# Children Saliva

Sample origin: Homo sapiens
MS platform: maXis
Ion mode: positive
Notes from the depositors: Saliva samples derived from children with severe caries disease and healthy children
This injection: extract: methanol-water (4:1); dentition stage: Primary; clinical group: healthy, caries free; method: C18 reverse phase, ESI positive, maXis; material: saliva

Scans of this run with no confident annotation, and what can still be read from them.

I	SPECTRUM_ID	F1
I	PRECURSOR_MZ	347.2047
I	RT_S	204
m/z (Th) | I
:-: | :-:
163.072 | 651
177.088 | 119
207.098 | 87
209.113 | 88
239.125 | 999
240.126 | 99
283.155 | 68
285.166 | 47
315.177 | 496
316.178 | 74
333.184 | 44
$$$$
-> Tentatively COCNc1nc(N(COC)COC)nc(N(COC)COC)n1 (C13H26N6O5, [M+H]+). Class: Triazines.
Fragment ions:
- 207.098 C7H15N2O5+ (C6H12N4 lost)
- 209.113 C7H17N2O5+ (C6H10N4 lost)
- 239.125 C11H17N3O3+•
- 285.166 C11H21N6O3+ (C2H6O2 lost)
- 315.177 C12H23N6O4+ (CH4O lost)
Ranked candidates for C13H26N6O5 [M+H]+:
- COCNc1nc(N(COC)COC)nc(N(COC)COC)n1: 0.68
- not listed: 0.32

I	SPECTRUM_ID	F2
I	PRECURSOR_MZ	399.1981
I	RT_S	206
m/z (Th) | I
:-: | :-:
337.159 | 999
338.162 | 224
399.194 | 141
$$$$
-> Likely COCN(CO)c1nc(N(COC)COC)nc(N(COC)COC)n1 (C14H28N6O6, [M+Na]+). This ion alone may not settle the call.
Fragment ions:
- 337.159 C12H22N6NaO4+ (C2H6O2 lost)

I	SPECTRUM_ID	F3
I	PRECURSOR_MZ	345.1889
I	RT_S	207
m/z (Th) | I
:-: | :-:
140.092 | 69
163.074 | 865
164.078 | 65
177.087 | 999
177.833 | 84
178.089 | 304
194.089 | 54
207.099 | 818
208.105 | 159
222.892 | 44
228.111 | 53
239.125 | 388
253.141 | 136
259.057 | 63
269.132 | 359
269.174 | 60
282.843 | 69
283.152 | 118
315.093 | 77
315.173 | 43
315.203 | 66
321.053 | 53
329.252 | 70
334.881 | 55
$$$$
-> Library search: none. Ranked ion formulas (unconfirmed): C13H25N6O5+, score 0.09. By mass alone: 140.092 C5H10N5+.
